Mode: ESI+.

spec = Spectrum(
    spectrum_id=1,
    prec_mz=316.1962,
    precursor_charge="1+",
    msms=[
    (73.0122, 3),
    (87.0442, 100, "C4H7O2+"),
    (130.9421, 3),
    (131.0705, 6, "C6H11O3+"),
    (175.0972, 22),
    (187.8132, 3),
    (231.0839, 5)
]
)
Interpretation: Tentative composition C12H30NO8+. Confidence 0.66. tR 1.1 min.

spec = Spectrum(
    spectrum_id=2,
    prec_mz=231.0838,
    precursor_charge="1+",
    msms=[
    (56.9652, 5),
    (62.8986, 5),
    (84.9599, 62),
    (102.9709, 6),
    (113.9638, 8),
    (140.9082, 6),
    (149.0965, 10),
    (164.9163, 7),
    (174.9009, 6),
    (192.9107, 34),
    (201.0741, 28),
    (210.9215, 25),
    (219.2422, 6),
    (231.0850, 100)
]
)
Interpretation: Reads as inorganic or metal-containing ion. This scan alone may not settle the call. Confidence 0.78. tR 1.1 min.

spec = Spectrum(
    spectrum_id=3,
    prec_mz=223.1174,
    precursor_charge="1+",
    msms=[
    (56.9654, 73),
    (59.0497, 6, "C3H7O+"),
    (73.0288, 100, "C3H5O2+"),
    (84.9875, 7),
    (89.0600, 56, "C4H9O2+"),
    (109.0696, 7),
    (132.9040, 69),
    (133.0863, 11),
    (133.9051, 14),
    (184.9200, 9),
    (185.9211, 6),
    (206.9329, 7),
    (212.9146, 9)
]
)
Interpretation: Tentatively 2-[2-[2-(2-hydroxyethoxy)ethoxy]ethoxy]ethyl formate, O=COCCOCCOCCOCCO (C9H18O6, [M+H]+). Confidence 0.59. tR 1.1 min.
Candidates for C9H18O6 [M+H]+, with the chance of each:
2-[2-[2-(2-hydroxyethoxy)ethoxy]ethoxy]ethyl formate, O=COCCOCCOCCOCCO 0.59
none of these 0.41

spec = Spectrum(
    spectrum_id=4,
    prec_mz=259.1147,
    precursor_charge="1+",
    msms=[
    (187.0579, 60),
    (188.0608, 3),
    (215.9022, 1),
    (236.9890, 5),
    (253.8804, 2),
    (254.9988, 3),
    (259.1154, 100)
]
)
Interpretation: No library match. Ranked ion formulas (unconfirmed): C16H19OS+ (score 0.20, explains 39%). tR 1.1 min.

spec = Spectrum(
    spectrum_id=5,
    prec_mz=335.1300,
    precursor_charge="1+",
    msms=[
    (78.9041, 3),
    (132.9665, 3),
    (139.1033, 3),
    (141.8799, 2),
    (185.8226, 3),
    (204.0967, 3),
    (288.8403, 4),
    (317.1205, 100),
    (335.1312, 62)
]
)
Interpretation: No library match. Ranked ion formulas (unconfirmed): C18H23O4S+ (score 0.18, explains 53%). Neutral losses: H2O to 317.1205. tR 1.1 min.

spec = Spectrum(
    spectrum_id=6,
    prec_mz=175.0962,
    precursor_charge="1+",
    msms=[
    (59.0497, 3),
    (87.0443, 100, "C4H7O2+"),
    (92.8998, 3),
    (133.9272, 4),
    (151.9379, 18),
    (169.9478, 3)
]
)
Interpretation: Tentative composition C8H15O4+. This spectrum alone may not be enough to confirm it. Confidence 0.76. tR 1.1 min.

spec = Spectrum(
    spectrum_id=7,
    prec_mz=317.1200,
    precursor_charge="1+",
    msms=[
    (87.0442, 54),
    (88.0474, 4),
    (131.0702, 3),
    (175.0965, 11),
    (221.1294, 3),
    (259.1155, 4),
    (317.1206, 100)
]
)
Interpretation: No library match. Ranked ion formulas (unconfirmed): C12H22NaO8+ (score 0.22, explains 80%). Low-mass fragments fit 87.0442 C4H7O2+. tR 1.1 min.

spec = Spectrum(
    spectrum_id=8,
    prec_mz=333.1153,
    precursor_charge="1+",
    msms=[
    (73.9622, 2),
    (107.0879, 2),
    (119.1607, 2),
    (201.0375, 3, "C6H10NaO6+"),
    (217.1048, 3, "C8H18NaO5+"),
    (231.0829, 3, "C8H16NaO6+"),
    (245.0632, 4, "C8H14NaO7+"),
    (289.0883, 4, "C10H18NaO8+"),
    (333.1158, 100, "precursor")
]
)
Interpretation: Tentative composition C12H22NaO9+. Confidence 0.65. tR 1.2 min.

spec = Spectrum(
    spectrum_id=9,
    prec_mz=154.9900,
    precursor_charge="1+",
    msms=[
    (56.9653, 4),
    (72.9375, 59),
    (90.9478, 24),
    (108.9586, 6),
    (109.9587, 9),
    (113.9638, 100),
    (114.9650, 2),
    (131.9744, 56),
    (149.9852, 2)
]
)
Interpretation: Reads as inorganic or metal-containing ion. Confidence 0.80. tR 1.2 min.

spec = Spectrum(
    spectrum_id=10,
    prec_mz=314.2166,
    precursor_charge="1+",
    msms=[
    (87.0442, 100, "C4H7O2+"),
    (89.0598, 3),
    (131.0704, 21, "C6H11O3+"),
    (219.1230, 36, "C10H19O5+"),
    (237.1335, 13, "C10H21O6+")
]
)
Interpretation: Tentative composition C13H32NO7+. This spectrum alone may not be enough to confirm it. Confidence 0.67. tR 1.2 min.
Candidates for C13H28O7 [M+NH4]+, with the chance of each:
hexaethylene glycol monomethyl ether, COCCOCCOCCOCCOCCOCCO 0.21
OCCCOCCOCCOCCOCCOCCO 0.04
none of these 0.75

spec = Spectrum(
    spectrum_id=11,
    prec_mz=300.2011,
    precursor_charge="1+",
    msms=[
    (87.0442, 100, "C4H7O2+"),
    (131.0704, 23, "C6H11O3+"),
    (140.0020, 4),
    (164.8975, 5),
    (219.1228, 31, "C10H19O5+"),
    (237.1334, 6, "C10H21O6+"),
    (261.7261, 5)
]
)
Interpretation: Tentatively Hexaethylene glycol, OCCOCCOCCOCCOCCOCCO or a related isomer (C12H26O7, [M+NH4]+). Confidence 0.61. tR 1.2 min.
Candidates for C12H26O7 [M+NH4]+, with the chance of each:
Hexaethylene glycol, OCCOCCOCCOCCOCCOCCO 0.30
none of these 0.70

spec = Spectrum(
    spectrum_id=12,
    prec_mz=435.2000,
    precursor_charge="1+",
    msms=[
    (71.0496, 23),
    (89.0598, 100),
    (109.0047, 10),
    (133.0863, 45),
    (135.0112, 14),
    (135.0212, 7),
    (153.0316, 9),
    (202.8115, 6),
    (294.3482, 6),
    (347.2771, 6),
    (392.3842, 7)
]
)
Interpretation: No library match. Formula: undetermined. Low-mass fragments fit 89.0598 C4H9O2+, 71.0496 C4H7O+. Commonly read as 89.0598 (polyethylene glycol unit), though other structures fit. tR 1.2 min.

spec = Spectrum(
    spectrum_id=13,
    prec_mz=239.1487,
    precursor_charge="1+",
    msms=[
    (84.9598, 4),
    (87.0443, 9, "C4H7O2+"),
    (88.0477, 2),
    (89.0598, 100, "C4H9O2+"),
    (133.0861, 29),
    (216.9158, 3),
    (222.1105, 8),
    (239.1480, 5, "precursor")
]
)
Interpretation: Likely pentaethylene glycol, OCCOCCOCCOCCOCCO (C10H22O6, [M+H]+). Class: Organooxygen compounds. Confidence 0.83. tR 1.3 min.
Candidates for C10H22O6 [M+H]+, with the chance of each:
pentaethylene glycol, OCCOCCOCCOCCOCCO 0.83
none of these 0.17

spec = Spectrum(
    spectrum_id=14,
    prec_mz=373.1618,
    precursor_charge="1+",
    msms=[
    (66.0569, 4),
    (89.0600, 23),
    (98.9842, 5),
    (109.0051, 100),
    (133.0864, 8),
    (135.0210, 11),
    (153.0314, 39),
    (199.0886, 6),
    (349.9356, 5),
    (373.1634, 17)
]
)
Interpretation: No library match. Ranked ion formulas (unconfirmed): C14H30O9P+ (score 0.28, explains 89%); C19H26NaO6+ (score 0.15, explains 82%). Low-mass fragments fit 89.0600 C4H9O2+. Commonly read as 89.0600 (polyethylene glycol unit), though other structures fit. tR 1.3 min.

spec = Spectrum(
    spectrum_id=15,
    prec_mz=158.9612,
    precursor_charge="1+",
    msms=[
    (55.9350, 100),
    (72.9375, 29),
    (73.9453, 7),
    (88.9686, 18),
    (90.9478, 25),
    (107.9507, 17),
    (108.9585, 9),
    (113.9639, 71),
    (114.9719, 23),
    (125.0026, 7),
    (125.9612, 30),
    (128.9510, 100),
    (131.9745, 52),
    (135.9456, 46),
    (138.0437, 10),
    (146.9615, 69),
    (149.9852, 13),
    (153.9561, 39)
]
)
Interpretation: Reads as inorganic or metal-containing ion. Confidence 0.80. tR 1.3 min.

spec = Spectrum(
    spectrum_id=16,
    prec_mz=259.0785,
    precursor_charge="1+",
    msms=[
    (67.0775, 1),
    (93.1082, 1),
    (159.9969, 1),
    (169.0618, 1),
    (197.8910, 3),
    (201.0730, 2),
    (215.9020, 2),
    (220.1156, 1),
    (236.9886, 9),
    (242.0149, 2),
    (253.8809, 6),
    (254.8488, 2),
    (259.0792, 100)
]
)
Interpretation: Composition C9H16NaO7+; not identified further. Another ion of the same compound would help confirm this. tR 1.3 min.

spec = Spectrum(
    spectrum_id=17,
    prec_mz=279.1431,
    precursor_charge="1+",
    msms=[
    (86.0603, 91),
    (87.0442, 22, "C4H7O2+"),
    (89.0599, 21, "C4H9O2+"),
    (103.0391, 100, "C4H7O3+"),
    (147.0640, 5),
    (149.0233, 12, "C8H5O3+"),
    (191.0926, 4, "C8H15O5+"),
    (211.0323, 3)
]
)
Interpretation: Tentative composition C12H23O7+. Confidence 0.50. tR 1.4 min.
Candidates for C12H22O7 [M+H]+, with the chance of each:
1,4,7,10,13,16-hexaoxacyclooctadecan-2-one, O=C1COCCOCCOCCOCCOCCO1 0.43
none of these 0.57

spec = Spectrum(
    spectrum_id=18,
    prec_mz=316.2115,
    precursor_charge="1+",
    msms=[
    (58.0655, 3),
    (84.0808, 7, "C5H10N+"),
    (85.0649, 5, "C5H9O+"),
    (87.0442, 49, "C4H7O2+"),
    (99.0437, 3),
    (102.0912, 7, "C5H12NO+"),
    (115.0391, 3),
    (123.1163, 5, "C9H15+"),
    (131.0705, 2),
    (144.0651, 3),
    (159.0655, 29, "C7H11O4+"),
    (175.0963, 8, "C8H15O4+"),
    (176.0917, 22, "C7H14NO4+"),
    (216.1234, 100, "C10H18NO4+"),
    (316.2116, 86, "precursor")
]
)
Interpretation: Tentatively COC(=O)CCC(=O)OCCN1C(C)(C)CC(O)CC1(C)C (C16H29NO5, [M+H]+). Confidence 0.63. tR 1.4 min.
Candidates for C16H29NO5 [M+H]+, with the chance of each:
COC(=O)CCC(=O)OCCN1C(C)(C)CC(O)CC1(C)C 0.63
C=C(CC(=O)OC)OOCCN1C(C)(C)CC(O)CC1(C)C 0.06
COC(=O)CCC(=O)OCCN1C(C)(C)CCC(O)C1(C)C 0.03
none of these 0.28

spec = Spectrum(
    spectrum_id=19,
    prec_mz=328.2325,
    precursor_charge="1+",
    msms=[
    (87.0442, 5, "C4H7O2+"),
    (89.0599, 100, "C4H9O2+"),
    (103.0391, 10, "C4H7O3+"),
    (107.0705, 2),
    (133.0861, 70),
    (177.1125, 21),
    (195.1232, 5, "C8H19O5+"),
    (235.1178, 2),
    (239.1497, 4),
    (283.1753, 67, "C12H27O7+"),
    (284.1784, 4),
    (293.1239, 4),
    (328.2336, 2, "precursor")
]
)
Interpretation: Tentatively CCOCCOCCOCCOCCOCCOCCO (C14H30O7, [M+NH4]+). Confidence 0.62. tR 1.6 min.
Candidates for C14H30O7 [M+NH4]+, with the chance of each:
CCOCCOCCOCCOCCOCCOCCO 0.62
none of these 0.38

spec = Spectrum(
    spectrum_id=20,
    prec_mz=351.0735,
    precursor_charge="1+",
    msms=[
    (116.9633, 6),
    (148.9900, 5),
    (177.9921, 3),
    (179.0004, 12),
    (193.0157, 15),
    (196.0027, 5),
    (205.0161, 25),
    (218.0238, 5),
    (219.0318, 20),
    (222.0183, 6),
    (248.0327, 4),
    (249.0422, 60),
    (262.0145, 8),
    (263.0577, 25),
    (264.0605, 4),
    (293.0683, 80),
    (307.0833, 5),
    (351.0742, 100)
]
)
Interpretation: Likely iron adduct ion: FeC12H23O8+. Confidence 0.72. tR 1.8 min.

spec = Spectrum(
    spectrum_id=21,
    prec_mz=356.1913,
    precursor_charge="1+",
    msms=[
    (59.0496, 4, "C3H7O+"),
    (60.0812, 8),
    (74.0965, 7),
    (87.0442, 11, "C4H7O2+"),
    (89.0598, 3),
    (103.0390, 100, "C4H7O3+"),
    (103.0754, 23, "C5H11O2+"),
    (119.0705, 4),
    (133.1019, 4),
    (147.0656, 10, "C6H11O4+"),
    (163.0972, 9, "C7H15O4+"),
    (191.0917, 15, "C8H15O5+"),
    (202.9349, 3),
    (235.1187, 9, "C10H19O6+"),
    (265.1281, 45, "C11H21O7+"),
    (311.1344, 11, "C12H23O9+"),
    (326.0756, 2),
    (356.1921, 12, "precursor")
]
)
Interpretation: Tentatively CCOC(=O)COCCOCCOCCOCCOCC(=O)O (C14H26O9, [M+NH4]+). Class: Carboxylic acids and derivatives. Confidence 0.70. tR 1.9 min.
Candidates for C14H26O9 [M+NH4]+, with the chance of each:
CCOC(=O)COCCOCCOCCOCCOCC(=O)O 0.70
none of these 0.30

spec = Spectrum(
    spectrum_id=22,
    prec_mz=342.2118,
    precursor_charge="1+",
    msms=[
    (87.0442, 23, "C4H7O2+"),
    (89.0598, 62, "C4H9O2+"),
    (103.0390, 100, "C4H7O3+"),
    (103.0753, 6, "C5H11O2+"),
    (131.0703, 24, "C6H11O3+"),
    (133.0860, 39),
    (147.0652, 12, "C6H11O4+"),
    (163.0968, 11, "C7H15O4+"),
    (165.1124, 5, "C7H17O4+"),
    (175.0967, 14, "C8H15O4+"),
    (177.1122, 20),
    (191.0914, 10),
    (235.1177, 4),
    (251.1488, 14, "C11H23O6+"),
    (269.1595, 9, "C11H25O7+"),
    (279.1438, 9, "C12H23O7+"),
    (297.1542, 58, "C12H25O8+"),
    (342.2118, 4, "precursor")
]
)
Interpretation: Tentatively CCOC(=O)COCCOCCOCCOCCOCCO or a related isomer (C14H28O8, [M+NH4]+). Confidence 0.51. tR 1.9 min.
Candidates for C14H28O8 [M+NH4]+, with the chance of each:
CCOC(=O)COCCOCCOCCOCCOCCO 0.42
none of these 0.58

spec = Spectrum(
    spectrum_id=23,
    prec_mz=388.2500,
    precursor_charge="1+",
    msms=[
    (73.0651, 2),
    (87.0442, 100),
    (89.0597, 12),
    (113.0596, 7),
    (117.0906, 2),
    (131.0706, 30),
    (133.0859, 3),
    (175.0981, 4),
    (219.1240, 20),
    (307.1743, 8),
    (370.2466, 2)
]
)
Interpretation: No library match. Ranked ion formulas (unconfirmed): C20H38NO4S+ (score 0.19, explains 76%); C23H34NO4+ (score 0.11, explains 70%). Low-mass fragments fit 89.0597 C4H9O2+, 87.0442 C4H7O2+. tR 1.9 min.

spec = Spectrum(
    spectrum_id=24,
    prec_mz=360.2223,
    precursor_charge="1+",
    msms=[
    (59.0496, 2),
    (73.0651, 3),
    (87.0442, 100, "C4H7O2+"),
    (89.0600, 6, "C4H9O2+"),
    (113.0598, 3),
    (117.0912, 2),
    (131.0704, 26, "C6H11O3+"),
    (133.0857, 3),
    (175.0970, 4),
    (219.1233, 7)
]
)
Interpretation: Tentative composition C14H34NO9+. Another ion of the same compound would help confirm this. Confidence 0.85. tR 1.9 min.

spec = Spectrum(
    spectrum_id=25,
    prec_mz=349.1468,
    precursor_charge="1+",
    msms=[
    (221.0697, 3),
    (231.0844, 5, "C8H16NaO6+"),
    (273.0948, 2),
    (275.1096, 11, "C10H20NaO7+"),
    (317.1208, 100, "C12H22NaO8+"),
    (318.1234, 5),
    (349.1469, 87, "precursor")
]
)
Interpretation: Ion C13H26NaO9+, likely [M+Na]+ of C13H26O9; structure open. Confidence 0.80. tR 2.0 min.

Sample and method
Instrument: Q Exactive
Study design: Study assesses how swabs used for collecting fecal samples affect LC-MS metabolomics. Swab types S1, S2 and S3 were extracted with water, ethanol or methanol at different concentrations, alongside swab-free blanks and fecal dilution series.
Method: C18 RP-UHPLC Q Exactive positive
Run type: blank
Title: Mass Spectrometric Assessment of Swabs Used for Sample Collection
